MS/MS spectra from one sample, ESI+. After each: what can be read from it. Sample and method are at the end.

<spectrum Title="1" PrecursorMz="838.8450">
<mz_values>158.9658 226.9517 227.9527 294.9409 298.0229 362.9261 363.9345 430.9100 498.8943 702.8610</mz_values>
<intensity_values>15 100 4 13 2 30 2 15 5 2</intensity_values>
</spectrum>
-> Likely salt cluster ion: C12H8O20F6Na11+. (p = 0.89). Elutes at 681 s.

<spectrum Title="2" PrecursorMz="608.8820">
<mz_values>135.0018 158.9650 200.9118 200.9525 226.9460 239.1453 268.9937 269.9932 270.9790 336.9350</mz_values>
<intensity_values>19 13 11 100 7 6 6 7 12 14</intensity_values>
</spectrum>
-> Likely inorganic or metal-containing ion. (p = 0.80). Elutes at 682 s.

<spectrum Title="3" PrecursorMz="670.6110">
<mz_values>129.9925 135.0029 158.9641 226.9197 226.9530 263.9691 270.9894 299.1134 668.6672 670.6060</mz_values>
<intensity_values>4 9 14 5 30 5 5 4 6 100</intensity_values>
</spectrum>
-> Likely inorganic or metal-containing ion. This scan alone may not settle the call. (p = 0.78). Elutes at 687 s.

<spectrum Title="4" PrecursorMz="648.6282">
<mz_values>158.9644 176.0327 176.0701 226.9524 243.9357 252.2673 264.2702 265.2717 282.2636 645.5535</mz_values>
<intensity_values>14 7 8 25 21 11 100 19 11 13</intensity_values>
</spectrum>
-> Ion formula C42H82NO3+; adduct and structure open. Elutes at 692 s.

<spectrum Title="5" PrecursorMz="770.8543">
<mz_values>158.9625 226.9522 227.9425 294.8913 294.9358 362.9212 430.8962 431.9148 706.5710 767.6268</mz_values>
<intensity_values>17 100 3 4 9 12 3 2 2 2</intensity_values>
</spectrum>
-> Likely salt cluster ion: C11H7O18F6Na10+. (p = 0.90). Elutes at 704 s.

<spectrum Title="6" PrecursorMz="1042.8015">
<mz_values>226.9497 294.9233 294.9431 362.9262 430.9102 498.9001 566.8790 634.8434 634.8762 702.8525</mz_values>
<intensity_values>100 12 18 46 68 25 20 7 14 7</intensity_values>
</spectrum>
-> Likely salt cluster ion: C15H13O28F3Na15+. (p = 0.95). Elutes at 706 s.

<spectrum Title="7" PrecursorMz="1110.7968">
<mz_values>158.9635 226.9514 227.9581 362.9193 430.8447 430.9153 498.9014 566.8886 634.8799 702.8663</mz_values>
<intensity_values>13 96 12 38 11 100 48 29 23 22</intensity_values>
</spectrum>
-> Likely salt cluster ion: C16H12O28F6Na15+. (p = 0.90). Elutes at 710 s.

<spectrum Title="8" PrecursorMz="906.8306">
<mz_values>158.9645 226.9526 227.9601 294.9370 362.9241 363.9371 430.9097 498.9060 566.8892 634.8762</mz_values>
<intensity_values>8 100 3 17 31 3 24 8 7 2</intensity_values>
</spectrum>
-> Likely salt cluster ion: C13H13O26Na14+. This scan alone may not settle the call. (p = 0.88). Elutes at 719 s.

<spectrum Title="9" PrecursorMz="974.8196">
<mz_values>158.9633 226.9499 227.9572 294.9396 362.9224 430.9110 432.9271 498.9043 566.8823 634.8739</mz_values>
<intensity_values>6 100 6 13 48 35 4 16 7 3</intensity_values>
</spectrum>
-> Ion formula probably C63H108NO6+. This scan alone may not settle the call. Some main peaks are unassigned, so the spectrum may be mixed. Elutes at 722 s.

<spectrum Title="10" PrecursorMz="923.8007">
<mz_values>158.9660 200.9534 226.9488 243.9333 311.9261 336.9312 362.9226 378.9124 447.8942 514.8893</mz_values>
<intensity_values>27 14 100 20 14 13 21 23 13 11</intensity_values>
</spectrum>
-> Likely salt cluster ion: C13H16NO24Na12K2+. This scan alone may not settle the call. (p = 0.68). Elutes at 729 s.

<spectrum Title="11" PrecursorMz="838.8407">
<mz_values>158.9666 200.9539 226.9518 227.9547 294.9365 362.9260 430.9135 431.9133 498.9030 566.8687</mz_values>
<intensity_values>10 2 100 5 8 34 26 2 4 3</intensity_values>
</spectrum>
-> Likely salt cluster ion: C12H8O20F6Na11+. (p = 0.89). Elutes at 734 s.

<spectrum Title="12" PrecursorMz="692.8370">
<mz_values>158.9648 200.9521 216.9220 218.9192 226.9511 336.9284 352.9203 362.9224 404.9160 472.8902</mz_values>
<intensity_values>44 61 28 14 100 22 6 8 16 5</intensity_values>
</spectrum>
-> Likely inorganic or metal-containing ion. (p = 0.80). Elutes at 734 s.

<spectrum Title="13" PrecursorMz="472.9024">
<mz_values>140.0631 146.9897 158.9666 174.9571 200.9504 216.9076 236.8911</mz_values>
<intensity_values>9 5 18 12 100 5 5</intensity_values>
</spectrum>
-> Likely inorganic or metal-containing ion. (p = 0.80). Elutes at 739 s.

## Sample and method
Source given for the study: animalia
Instrument: maXis
Preparation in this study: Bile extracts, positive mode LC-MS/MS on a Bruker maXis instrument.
Material: bile
Method: positive mode LC-MS/MS, maXis
Dataset: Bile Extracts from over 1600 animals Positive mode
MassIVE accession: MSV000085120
